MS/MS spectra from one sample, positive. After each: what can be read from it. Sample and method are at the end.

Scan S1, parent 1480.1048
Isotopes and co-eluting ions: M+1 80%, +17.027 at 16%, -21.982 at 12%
184.0733 : 100 "C5H15NO4P+"
185.0771 : 7
294.3156 : 9 "C20H40N+"
307.2997 : 6 "C21H39O+"
337.2737 : 8 "C21H37O3+"
339.2892 : 21 "C21H39O3+"
361.2735 : 11 "C23H37O3+"
387.2891 : 28
388.2926 : 8
392.2921 : 19 "C24H40O4+•"
Assignment: Tentative composition C84H157N2O14P2+. Eluted at 10.3 min. CE 30.

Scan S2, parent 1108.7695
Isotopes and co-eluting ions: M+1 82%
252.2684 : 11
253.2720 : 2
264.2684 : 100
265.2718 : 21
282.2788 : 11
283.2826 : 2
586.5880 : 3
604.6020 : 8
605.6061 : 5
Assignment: Tentative composition C58H110NO18+. The call may need more than this one scan. Eluted at 10.3 min. CE 30.

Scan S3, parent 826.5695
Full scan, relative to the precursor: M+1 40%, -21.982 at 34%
86.0971 : 11 "C5H12N+"
124.9998 : 3
162.9559 : 5
184.0733 : 100
185.0770 : 12
186.0774 : 3
Assignment: Tentative composition C47H82NNaO7P+. Likely class: Glycerophospholipids. This ion alone may not settle the call. Eluted at 10.3 min. CE 30.

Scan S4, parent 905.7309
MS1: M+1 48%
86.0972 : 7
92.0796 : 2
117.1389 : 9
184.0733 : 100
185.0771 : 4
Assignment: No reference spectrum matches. No confident formula. Fragments with one fitting formula: 117.1389 C6H17N2+, 86.0972 C5H12N+. Eluted at 10.3 min. CE 30.

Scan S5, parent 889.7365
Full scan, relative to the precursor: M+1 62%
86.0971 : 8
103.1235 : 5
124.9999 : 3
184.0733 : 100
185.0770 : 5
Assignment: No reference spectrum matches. No confident formula. Fragments with one fitting formula: 103.1235 C5H15N2+, 86.0971 C5H12N+. Eluted at 10.3 min. CE 30.

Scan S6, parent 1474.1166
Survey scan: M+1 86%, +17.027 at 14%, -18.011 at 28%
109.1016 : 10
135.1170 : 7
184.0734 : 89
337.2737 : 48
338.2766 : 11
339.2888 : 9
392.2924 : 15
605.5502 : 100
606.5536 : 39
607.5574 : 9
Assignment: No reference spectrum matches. No confident formula. Fragments with one fitting formula: 135.1170 C10H15+, 109.1016 C8H13+. Eluted at 10.3 min. CE 30.

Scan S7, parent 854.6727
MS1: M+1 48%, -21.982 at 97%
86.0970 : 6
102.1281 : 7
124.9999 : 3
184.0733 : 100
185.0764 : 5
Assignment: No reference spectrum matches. No confident formula. Fragments with one fitting formula: 102.1281 C6H16N+, 86.0970 C5H12N+. Eluted at 10.3 min. CE 30.

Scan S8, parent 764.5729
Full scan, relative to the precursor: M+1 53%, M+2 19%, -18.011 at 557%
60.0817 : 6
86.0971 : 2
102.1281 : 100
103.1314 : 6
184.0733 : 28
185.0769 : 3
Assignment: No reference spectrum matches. No confident formula. Fragments with one fitting formula: 102.1281 C6H16N+, 60.0817 C3H10N+. Eluted at 10.4 min. CE 30.

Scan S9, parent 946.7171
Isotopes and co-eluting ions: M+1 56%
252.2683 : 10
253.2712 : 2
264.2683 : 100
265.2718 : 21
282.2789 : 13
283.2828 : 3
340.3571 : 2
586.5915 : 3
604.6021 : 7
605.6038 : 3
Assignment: Composition C52H100NO13+; not identified further. A better scan would help confirm this. Eluted at 10.4 min. CE 30.

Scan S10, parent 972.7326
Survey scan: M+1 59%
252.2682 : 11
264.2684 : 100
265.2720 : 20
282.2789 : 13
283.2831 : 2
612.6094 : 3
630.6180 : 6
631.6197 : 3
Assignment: Composition C54H102NO13+; not identified further. Eluted at 10.4 min. CE 30.

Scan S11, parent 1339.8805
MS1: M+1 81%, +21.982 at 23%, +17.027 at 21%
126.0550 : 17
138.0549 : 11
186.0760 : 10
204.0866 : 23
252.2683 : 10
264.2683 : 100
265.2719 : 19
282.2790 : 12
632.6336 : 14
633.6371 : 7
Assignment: Tentative composition C68H127N2O23+. This ion alone may not settle the call. Eluted at 10.4 min. CE 30.

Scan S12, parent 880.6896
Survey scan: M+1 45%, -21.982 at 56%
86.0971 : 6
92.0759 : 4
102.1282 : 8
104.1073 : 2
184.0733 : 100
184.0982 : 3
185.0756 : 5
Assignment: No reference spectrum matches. No confident formula. Fragments with one fitting formula: 102.1282 C6H16N+, 86.0971 C5H12N+. Eluted at 10.4 min. CE 30.

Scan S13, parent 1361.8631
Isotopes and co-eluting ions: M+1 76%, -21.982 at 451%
264.2683 : 12 "C16H35NNa+"
265.2719 : 6
388.1208 : 10 "C23H18NO5+"
834.6769 : 6
996.7315 : 67 "C54H103NNaO13+"
997.7349 : 42
998.7373 : 13
1158.7817 : 13
1159.7875 : 10
1361.8650 : 100 "C68H126N2NaO23+ (precursor)"
Assignment: Likely formula C68H126N2O23 ([M+Na]+, ion C68H126N2NaO23+). Eluted at 10.4 min. CE 30.
Candidates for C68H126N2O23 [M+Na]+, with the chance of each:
  Gb4Cer d18:1/24:0, CCCCCCCCCCCCCC=CC(O)C(COC1OC(CO)C(OC2OC(CO)C(OC3OC(CO)C(O)C(OC4OC(CO)C(O)C(O)C4NC(C)=O)C3O)C(O)C2O)C(O)C1O)NC(=O)CCCCCCCCCCCCCCCCCCCCCCC, p=0.12
  none of these, p=0.88

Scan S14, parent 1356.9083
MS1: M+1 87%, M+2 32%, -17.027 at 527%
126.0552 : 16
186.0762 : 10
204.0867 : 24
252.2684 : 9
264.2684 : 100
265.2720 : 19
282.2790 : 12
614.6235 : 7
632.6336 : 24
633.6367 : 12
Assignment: Tentative composition C68H130N3O23+. Eluted at 10.4 min. CE 30.

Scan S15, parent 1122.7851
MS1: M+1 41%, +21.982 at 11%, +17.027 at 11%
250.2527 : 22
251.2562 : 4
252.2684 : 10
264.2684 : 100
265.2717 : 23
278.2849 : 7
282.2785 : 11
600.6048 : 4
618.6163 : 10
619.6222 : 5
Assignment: Composition C59H112NO18+; not identified further. Eluted at 10.4 min. CE 30.

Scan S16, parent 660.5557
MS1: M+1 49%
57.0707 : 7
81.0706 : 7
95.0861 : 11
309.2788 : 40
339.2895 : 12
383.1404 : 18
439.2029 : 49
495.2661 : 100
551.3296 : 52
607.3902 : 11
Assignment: Tentative composition C41H74NO5+. Much of the strong signal is not assigned to this ion. Eluted at 10.4 min. CE 30.

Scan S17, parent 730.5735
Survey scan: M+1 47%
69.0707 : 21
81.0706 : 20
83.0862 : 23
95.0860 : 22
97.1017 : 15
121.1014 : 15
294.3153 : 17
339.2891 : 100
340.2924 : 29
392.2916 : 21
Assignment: Composition C41H81NO7P+; not identified further. Eluted at 10.5 min. CE 30.

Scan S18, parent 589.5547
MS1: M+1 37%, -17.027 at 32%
57.0708 : 70 "C4H9+"
67.0551 : 53 "C5H7+"
69.0708 : 57 "C5H9+"
71.0862 : 55 "C5H11+"
81.0706 : 85 "C6H9+"
83.0864 : 55 "C6H11+"
89.0603 : 57
95.0860 : 100 "C7H11+"
121.1014 : 52 "C9H13+"
307.2997 : 50 "C21H39O+"
Assignment: Likely formula C39H72O3 ([M+H]+, ion C39H73O3+). Eluted at 10.5 min. CE 30.
Candidates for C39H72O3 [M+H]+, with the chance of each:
  CCCCCCCCC=CCCCCCCCC(=O)CCCOC(=O)CCCCCCCC=CCCCCCCCC (in silico), p=0.12
  19-(hydroxymethyl)octatriaconta-9,29-diene-18,21-dione, CCCCCCCCC=CCCCCCCCC(=O)CC(CO)C(=O)CCCCCCCC=CCCCCCCCC, p=0.07
  CCCCCCCCC=CCCCCCCCC(=O)C(C)(CO)C(=O)CCCCCCCC=CCCCCCCCC, p=0.06
  none of these, p=0.75

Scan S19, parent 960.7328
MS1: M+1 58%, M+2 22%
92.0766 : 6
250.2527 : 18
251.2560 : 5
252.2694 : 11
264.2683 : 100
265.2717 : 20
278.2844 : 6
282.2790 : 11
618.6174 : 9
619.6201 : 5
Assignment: Composition C53H102NO13+; not identified further. Eluted at 10.5 min. CE 30.

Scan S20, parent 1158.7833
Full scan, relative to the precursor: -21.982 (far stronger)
128.8666 : 3
184.0727 : 8
264.2687 : 6 "C18H34N+"
265.2726 : 6
365.1082 : 4
834.6807 : 5 "C48H93NNaO8+"
996.7306 : 50
997.7346 : 32
998.7362 : 11
1158.7849 : 100 "C60H113NNaO18+ (precursor)"
Assignment: [M+Na]+ of C60H113NO18; a weak lead is CCCCCCCCCCCCCC=CC(O)C(COC1OC(CO)C(O)C(OC2OC(CO)C(O)C(O)C2O)C1OC1OC(CO)C(O)C(O)C1O)NC(=O)CCCCCCCCCCCCCCCCCCCCCCC or something close to it. Likely class: Sphingolipids. Eluted at 10.5 min. CE 30.
Candidates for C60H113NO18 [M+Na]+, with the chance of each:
  CCCCCCCCCCCCCC=CC(O)C(COC1OC(CO)C(O)C(OC2OC(CO)C(O)C(O)C2O)C1OC1OC(CO)C(O)C(O)C1O)NC(=O)CCCCCCCCCCCCCCCCCCCCCCC, p=0.32
  CCCCCCCCCCCCCC=CC(O)C(COC1OC(COC2OC(CO)C(OC3OC(CO)C(O)C(O)C3O)C(O)C2O)C(O)C(O)C1O)NC(=O)CCCCCCCCCCCCCCCCCCCCCCC, p=0.09
  CCCCCCCCCCCCCC=CC(O)C(COC1OC(CO)C(OC2OC(CO)C(OC3OC(CO)C(O)C(O)C3O)C(O)C2O)C(O)C1O)NC(=O)CCCCCCCCCCCCCCCCCCCCCCC, p=0.07
  iGb3Cer d18:1/24:0, CCCCCCCCCCCCCC=CC(O)C(COC1OC(CO)C(OC2OC(CO)C(O)C(OC3OC(CO)C(O)C(O)C3O)C2O)C(O)C1O)NC(=O)CCCCCCCCCCCCCCCCCCCCCCC, p=0.05
  none of these, p=0.47

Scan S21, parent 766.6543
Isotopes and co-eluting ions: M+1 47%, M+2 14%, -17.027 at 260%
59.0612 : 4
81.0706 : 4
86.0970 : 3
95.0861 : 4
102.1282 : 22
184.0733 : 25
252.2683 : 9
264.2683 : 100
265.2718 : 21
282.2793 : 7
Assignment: Tentative composition C46H88NO7+. Eluted at 10.6 min. CE 30.

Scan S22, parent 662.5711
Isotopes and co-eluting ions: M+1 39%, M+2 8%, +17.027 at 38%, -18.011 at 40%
57.0708 : 37 "C4H9+"
71.0864 : 32 "C5H11+"
81.0708 : 29 "C6H9+"
95.0862 : 36 "C7H11+"
109.1016 : 24 "C8H13+"
119.0856 : 27 "C9H11+"
203.1796 : 24 "C15H23+"
309.2789 : 37 "C20H37O2+"
341.3050 : 100 "C21H41O3+"
342.3074 : 26
Assignment: Tentative composition C41H76NO5+. Eluted at 10.6 min. CE 30.

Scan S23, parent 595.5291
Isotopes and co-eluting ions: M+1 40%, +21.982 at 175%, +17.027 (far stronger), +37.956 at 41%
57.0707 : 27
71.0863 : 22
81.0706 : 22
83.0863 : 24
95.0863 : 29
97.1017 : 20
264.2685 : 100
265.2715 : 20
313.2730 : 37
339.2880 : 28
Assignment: Composition C37H71O5+; not identified further. Eluted at 10.6 min. CE 30.

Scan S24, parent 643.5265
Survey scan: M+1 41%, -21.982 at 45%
67.0550 : 23 "C5H7+"
81.0707 : 32 "C6H9+"
83.0863 : 26 "C6H11+"
95.0861 : 31 "C7H11+"
262.2527 : 24
339.2889 : 25 "C19H40NaO3+"
340.2929 : 43
341.2967 : 40
387.2900 : 31 "C23H40NaO3+"
643.5264 : 100 "C39H72NaO5+ (precursor)"
Assignment: Composition C39H72NaO5+; not identified further. Likely class: Glycerolipids. Eluted at 10.7 min. CE 30.

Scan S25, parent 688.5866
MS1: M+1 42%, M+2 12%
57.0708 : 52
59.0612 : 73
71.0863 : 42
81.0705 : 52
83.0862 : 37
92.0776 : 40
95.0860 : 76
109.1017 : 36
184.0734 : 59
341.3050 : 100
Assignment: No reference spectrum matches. No confident formula. Fragments with one fitting formula: 109.1017 C8H13+, 95.0860 C7H11+, 83.0862 C6H11+, 81.0705 C6H9+, 71.0863 C5H11+, 59.0612 C2H7N2+, 57.0708 C4H9+. Eluted at 10.7 min. CE 30.

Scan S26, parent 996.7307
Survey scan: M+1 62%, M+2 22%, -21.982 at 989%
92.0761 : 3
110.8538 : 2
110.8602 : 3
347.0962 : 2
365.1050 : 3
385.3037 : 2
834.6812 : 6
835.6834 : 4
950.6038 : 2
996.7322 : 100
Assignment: Likely formula C54H103NO13 ([M+Na]+, ion C54H103NNaO13+). Eluted at 10.7 min. CE 30.

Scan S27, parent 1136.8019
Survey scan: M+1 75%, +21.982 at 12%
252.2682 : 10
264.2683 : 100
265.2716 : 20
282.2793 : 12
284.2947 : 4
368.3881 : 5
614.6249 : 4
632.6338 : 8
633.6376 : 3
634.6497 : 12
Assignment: Composition C60H114NO18+; not identified further. Eluted at 10.7 min. CE 30.

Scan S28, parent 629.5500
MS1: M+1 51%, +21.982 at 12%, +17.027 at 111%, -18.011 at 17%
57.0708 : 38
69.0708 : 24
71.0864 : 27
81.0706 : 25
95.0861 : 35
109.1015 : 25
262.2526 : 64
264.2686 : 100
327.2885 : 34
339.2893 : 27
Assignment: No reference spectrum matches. No confident formula. Fragments with one fitting formula: 109.1015 C8H13+, 95.0861 C7H11+, 81.0706 C6H9+, 71.0864 C5H11+, 69.0708 C5H9+, 57.0708 C4H9+. Eluted at 10.7 min. CE 30.

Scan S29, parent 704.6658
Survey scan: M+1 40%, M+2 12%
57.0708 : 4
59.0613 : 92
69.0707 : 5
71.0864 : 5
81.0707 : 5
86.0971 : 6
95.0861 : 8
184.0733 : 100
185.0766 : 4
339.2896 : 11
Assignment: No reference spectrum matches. No confident formula. Fragments with one fitting formula: 95.0861 C7H11+, 86.0971 C5H12N+, 59.0613 C2H7N2+. Eluted at 10.7 min. CE 30.

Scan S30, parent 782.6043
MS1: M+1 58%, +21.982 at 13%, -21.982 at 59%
67.0551 : 16 "C5H7+"
69.0706 : 11 "C5H9+"
71.0864 : 13 "C5H11+"
81.0706 : 22 "C6H9+"
95.0861 : 23 "C7H11+"
121.1017 : 12 "C9H13+"
146.9816 : 18
184.0732 : 100 "C5H15NO4P+"
339.2893 : 16 "C21H39O3+"
363.2879 : 12
Assignment: A weak lead: PE 40:2, C45H86NO8P, [M+H-H2O]+. Eluted at 10.7 min. CE 30.

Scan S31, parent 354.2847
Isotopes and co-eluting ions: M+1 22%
57.0710 : 7 "C4H9+"
59.0500 : 19 "C3H7O+"
87.0445 : 13 "C4H7O2+"
88.1128 : 10
92.0737 : 12
92.0794 : 21
103.0759 : 100 "C5H11O2+"
146.1571 : 9
177.1417 : 7
300.8256 : 8
Assignment: Likely formula C17H36O6 ([M+NH4]+, ion C17H40NO6+). Likely class: Organooxygen compounds. A better scan would help confirm this. Eluted at 10.7 min. CE 30.
Candidates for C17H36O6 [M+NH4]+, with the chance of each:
  CCCCOCCOCCOCOCCOCCOCCCC, p=0.38
  none of these, p=0.62

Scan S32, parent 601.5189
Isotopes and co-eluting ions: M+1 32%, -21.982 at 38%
57.0708 : 57 "C4H9+"
67.0551 : 61 "C5H7+"
69.0706 : 48 "C5H9+"
81.0706 : 78 "C6H9+"
83.0862 : 61 "C6H11+"
95.0861 : 100 "C7H11+"
97.1017 : 45 "C7H13+"
109.1018 : 67 "C8H13+"
123.1170 : 38 "C9H15+"
283.2622 : 64
Assignment: Tentative composition C37H70NaO4+. This ion alone may not settle the call. Eluted at 10.8 min. CE 30.

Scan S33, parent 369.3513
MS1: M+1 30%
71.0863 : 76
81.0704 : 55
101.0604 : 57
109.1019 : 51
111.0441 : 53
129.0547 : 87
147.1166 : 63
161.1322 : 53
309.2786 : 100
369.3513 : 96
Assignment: Composition C27H45+; not identified further. A better scan would help confirm this. Eluted at 10.8 min. CE 30.

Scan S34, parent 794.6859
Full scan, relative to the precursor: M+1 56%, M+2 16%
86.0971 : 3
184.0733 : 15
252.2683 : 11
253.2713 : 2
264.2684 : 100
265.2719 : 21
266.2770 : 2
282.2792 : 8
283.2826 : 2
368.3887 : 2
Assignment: Composition C48H92NO7+; not identified further. Eluted at 10.8 min. CE 30.

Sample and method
Species: Homo sapiens
Instrument: Thermo Q Exactive Orbitrap
Strain: THP1
Material: cultured cells
Genotype: IFITM3 overexpression
This injection: chromatography: Reversed phase; ACQUITY UPLC HSS T3 (150 x 2.1mm,1.8um); group: THP1 Oe-IFITM3
Data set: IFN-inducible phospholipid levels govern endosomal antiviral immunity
